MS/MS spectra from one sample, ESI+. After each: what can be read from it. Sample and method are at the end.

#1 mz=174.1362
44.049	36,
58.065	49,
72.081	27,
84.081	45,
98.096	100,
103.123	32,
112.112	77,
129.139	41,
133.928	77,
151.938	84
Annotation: Small ions: 129.139 C7H17N2+, 112.112 C7H14N+, 103.123 C5H15N2+, 98.096 C6H12N+. No formula scored well. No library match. It comes off at 26 s. Energy setting: 30.

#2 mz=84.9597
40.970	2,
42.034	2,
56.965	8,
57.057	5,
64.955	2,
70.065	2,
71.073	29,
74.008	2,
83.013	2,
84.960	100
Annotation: Mass differences fit CO to 56.965. No formula scored well. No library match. It comes off at 30 s. Energy setting: 30.

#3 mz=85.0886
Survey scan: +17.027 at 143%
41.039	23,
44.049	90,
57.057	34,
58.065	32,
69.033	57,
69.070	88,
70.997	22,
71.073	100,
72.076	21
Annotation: Mass differences fit C2H4 to 57.057. Small ions: 69.070 C5H9+, 58.065 C3H8N+, 44.049 C2H6N+, 41.039 C3H5+. No formula scored well. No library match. It comes off at 29 s. Energy setting: 30.

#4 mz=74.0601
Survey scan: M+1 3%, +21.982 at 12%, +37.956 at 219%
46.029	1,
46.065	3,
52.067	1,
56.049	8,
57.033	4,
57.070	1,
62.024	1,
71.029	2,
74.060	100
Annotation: Likely formula C3H7NO ([M+H]+, ion C3H8NO+). It comes off at 20 s. Energy setting: 30.
Peak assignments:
- 74.060 = precursor
- 57.033 = C3H5O+
- 56.049 = C3H6N+
- 46.065 = C2H8N+
- 46.029 = CH4NO+
Chance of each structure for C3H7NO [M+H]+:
- Aminoacetone, CC(=O)CN, p=24%
- Propanamide, CCC(N)=O, p=4%
- 3-Aminopropanal, NCCC=O, p=3%
- something else, p=69%

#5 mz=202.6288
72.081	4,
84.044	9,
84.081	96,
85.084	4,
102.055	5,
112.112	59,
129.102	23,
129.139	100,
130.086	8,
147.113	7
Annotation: No formula scored well. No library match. The spectrum may be mixed. It comes off at 28 s. Energy setting: 30.

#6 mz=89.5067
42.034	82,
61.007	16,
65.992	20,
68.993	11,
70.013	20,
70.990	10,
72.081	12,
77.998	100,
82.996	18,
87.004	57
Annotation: No formula scored well. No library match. The spectrum may be mixed. It comes off at 30 s. Energy setting: 30.

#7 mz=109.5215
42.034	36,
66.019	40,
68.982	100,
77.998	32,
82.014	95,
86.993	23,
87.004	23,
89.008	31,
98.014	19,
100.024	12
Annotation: No formula scored well. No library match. The spectrum may be mixed. It comes off at 31 s. Energy setting: 30.

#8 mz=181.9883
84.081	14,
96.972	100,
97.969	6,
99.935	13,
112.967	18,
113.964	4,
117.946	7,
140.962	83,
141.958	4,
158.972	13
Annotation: Likely inorganic or metal-containing ion. It comes off at 30 s. Energy setting: 30.

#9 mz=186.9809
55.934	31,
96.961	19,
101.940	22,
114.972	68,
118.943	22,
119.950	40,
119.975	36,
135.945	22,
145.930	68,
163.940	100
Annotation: Likely inorganic or metal-containing ion. The spectrum may be mixed. It comes off at 20 s. Energy setting: 30.

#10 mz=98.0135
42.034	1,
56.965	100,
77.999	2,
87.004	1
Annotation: Likely inorganic or metal-containing ion. The spectrum may be mixed. It comes off at 30 s. Energy setting: 30.

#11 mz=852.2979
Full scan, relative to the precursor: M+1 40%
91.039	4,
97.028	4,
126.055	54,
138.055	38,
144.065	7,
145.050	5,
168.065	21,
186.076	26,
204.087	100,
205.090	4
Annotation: Tentatively 3-Man4GlcNAc, CC(=O)NC1C(O)OC(CO)C(OC2OC(CO)C(O)C(OC3OC(CO)C(O)C(O)C3OC3OC(CO)C(O)C(O)C3OC3OC(CO)C(O)C(O)C3O)C2O)C1O or a related isomer (C32H55NO26, [M+H-H2O]+). It comes off at 22 s. Energy setting: 30.
Peak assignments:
- 204.087 = C8H14NO5+
- 186.076 = C8H12NO4+
- 168.065 = C8H10NO3+
- 145.050 = C6H9O4+
- 144.065 = C6H10NO3+
- 138.055 = C7H8NO2+
- 126.055 = C6H8NO2+
- 97.028 = C5H5O2+
- 91.039 = C3H7O3+

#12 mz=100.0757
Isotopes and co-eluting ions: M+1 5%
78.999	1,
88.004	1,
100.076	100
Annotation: Best ion formula, uncertain: C5H10NO+. It comes off at 27 s. Energy setting: 30.

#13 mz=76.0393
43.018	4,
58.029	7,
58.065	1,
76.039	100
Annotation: [M+H]+ of C2H5NO2; best candidate, uncertain: Acetohydroxamic acid, CC(=O)NO. It comes off at 24 s. Energy setting: 30.
Peak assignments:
- 76.039 = precursor
- 58.029 = C2H4NO+
Chance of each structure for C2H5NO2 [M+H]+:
- Acetohydroxamic acid, CC(=O)NO, p=54%
- Glycine, NCC(=O)O, p=6%
- something else, p=40%

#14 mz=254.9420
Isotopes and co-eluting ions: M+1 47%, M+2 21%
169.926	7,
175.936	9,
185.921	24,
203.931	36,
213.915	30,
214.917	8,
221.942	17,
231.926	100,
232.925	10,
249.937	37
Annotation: Likely inorganic or metal-containing ion. It comes off at 31 s. Energy setting: 30.

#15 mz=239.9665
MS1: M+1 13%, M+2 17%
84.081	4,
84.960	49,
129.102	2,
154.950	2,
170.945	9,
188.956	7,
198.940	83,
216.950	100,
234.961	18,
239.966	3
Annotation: Likely inorganic or metal-containing ion. It comes off at 30 s. Energy setting: 30.

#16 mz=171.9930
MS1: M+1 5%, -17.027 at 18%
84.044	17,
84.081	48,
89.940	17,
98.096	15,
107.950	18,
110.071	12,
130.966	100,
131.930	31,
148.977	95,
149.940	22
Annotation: Likely inorganic or metal-containing ion. It comes off at 29 s. Energy setting: 30.

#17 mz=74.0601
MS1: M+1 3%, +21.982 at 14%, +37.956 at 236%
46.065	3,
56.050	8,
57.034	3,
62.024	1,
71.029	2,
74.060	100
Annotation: Likely formula C3H7NO ([M+H]+, ion C3H8NO+). It comes off at 25 s. Energy setting: 30.
Peak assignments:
- 74.060 = precursor
- 57.034 = C3H5O+
- 56.050 = C3H6N+
- 46.065 = C2H8N+
Chance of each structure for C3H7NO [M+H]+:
- Aminoacetone, CC(=O)CN, p=24%
- Propanamide, CCC(N)=O, p=4%
- 3-Aminopropanal, NCCC=O, p=3%
- something else, p=69%

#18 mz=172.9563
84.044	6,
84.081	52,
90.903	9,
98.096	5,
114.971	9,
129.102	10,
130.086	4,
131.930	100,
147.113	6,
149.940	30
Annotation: Likely inorganic or metal-containing ion. This scan alone may not settle the call. The spectrum may be mixed. It comes off at 28 s. Energy setting: 30.

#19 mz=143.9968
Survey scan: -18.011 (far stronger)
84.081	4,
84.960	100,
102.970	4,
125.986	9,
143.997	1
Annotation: Likely calcium adduct ion: CaC3H6NO3+. It comes off at 31 s. Energy setting: 30.

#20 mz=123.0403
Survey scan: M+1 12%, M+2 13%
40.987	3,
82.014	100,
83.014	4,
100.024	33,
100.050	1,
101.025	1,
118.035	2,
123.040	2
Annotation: Likely magnesium adduct ion: MgC4H7N2O+. It comes off at 30 s. Energy setting: 30.

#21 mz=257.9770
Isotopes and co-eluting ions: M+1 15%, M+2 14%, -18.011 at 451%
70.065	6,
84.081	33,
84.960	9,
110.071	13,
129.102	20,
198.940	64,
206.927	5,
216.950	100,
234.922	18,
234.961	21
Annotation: No formula scored well. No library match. It comes off at 31 s. Energy setting: 30.

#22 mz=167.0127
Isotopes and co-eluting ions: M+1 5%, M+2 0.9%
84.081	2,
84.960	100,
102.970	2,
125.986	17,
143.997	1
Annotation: Likely inorganic or metal-containing ion. It comes off at 30 s. Energy setting: 30.

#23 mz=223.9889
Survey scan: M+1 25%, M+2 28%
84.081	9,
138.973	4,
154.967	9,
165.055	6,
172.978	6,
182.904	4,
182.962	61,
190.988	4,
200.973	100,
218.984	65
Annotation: Likely inorganic or metal-containing ion. It comes off at 30 s. Energy setting: 30.

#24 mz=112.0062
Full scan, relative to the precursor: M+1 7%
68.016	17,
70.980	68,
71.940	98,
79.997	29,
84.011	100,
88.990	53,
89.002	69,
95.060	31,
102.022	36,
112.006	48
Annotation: Mass differences fit CO to 84.011, CO2 to 68.016. No formula scored well. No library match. It comes off at 30 s. Energy setting: 30.

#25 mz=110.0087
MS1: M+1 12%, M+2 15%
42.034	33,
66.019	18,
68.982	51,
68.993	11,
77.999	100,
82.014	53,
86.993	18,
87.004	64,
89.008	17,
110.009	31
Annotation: Likely magnesium adduct ion: MgC3H4NO2+. It comes off at 30 s. Energy setting: 30.

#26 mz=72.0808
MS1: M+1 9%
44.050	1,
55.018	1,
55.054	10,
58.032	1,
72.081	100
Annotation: The ion is C4H10N+. May be an in-source fragment. It comes off at 27 s. Energy setting: 30.
Peak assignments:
- 72.081 = precursor
- 55.054 = C4H7+
- 44.050 = C2H6N+

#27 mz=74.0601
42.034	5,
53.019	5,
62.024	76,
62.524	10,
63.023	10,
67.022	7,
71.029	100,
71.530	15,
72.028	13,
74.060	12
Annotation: The ion is C3H8NO+. This scan alone may not settle the call. Some main peaks are unassigned, so the spectrum may be mixed. The spectrum may be mixed. It comes off at 29 s. Energy setting: 30.

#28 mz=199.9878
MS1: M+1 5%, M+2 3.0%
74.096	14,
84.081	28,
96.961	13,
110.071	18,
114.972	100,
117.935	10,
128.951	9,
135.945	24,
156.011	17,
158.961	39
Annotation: Likely inorganic or metal-containing ion. It comes off at 28 s. Energy setting: 30.

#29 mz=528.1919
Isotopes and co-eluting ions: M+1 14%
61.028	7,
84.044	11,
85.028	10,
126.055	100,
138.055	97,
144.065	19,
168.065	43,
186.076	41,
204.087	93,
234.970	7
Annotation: Tentatively beta-Galp-(1->4)-Glcp-(1->3)-GalpNAc, CC(=O)NC1C(O)OC(CO)C(O)C1OC1OC(CO)C(OC2OC(CO)C(O)C(O)C2O)C(O)C1O or a related isomer (C20H35NO16, [M+H-H2O]+). It comes off at 22 s. Energy setting: 30.
Peak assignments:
- 204.087 = C8H14NO5+
- 186.076 = C8H12NO4+
- 168.065 = C8H10NO3+
- 144.065 = C6H10NO3+
- 138.055 = C7H8NO2+
- 126.055 = C6H8NO2+
- 85.028 = C4H5O2+
- 84.044 = C4H6NO+
- 61.028 = C2H5O2+

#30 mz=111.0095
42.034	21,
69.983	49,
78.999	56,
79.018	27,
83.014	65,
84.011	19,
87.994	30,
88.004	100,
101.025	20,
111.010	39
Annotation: Mass differences fit CO to 83.014. Small ions: 79.018 C5H3O+. No formula scored well. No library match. The spectrum may be mixed. It comes off at 30 s. Energy setting: 30.

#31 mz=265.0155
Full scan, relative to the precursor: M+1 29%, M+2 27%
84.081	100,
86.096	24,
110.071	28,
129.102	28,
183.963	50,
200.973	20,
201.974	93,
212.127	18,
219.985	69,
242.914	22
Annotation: No formula scored well. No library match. It comes off at 31 s. Energy setting: 30.

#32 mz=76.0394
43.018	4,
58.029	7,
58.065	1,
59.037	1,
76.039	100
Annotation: [M+H]+ of C2H5NO2; best candidate, uncertain: Acetohydroxamic acid, CC(=O)NO. Class: Carboxylic acids and derivatives. It comes off at 28 s. Energy setting: 30.
Peak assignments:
- 76.039 = precursor
- 58.029 = C2H4NO+
Chance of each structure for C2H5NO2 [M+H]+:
- Acetohydroxamic acid, CC(=O)NO, p=54%
- Glycine, NCC(=O)O, p=6%
- something else, p=40%

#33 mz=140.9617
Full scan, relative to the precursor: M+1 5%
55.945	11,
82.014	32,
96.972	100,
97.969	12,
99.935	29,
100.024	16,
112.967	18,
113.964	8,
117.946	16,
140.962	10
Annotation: Likely inorganic or metal-containing ion. It comes off at 30 s. Energy setting: 30.

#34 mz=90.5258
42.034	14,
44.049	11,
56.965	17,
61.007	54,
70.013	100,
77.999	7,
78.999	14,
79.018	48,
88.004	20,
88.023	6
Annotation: No formula scored well. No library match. The spectrum may be mixed. It comes off at 29 s. Energy setting: 30.

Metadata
Organism or sample type: Lacticaseibacillus casei
MS platform: Thermo Orbitrap Exploris 120
Genotype: wild type
Material: bacterial cells
Medium: MRS
Treatment: hydrogen peroxide oxidative stress
Dose: 1.5 mM
Method: positive ion mode, reversed phase
Time: 2 hours
Study: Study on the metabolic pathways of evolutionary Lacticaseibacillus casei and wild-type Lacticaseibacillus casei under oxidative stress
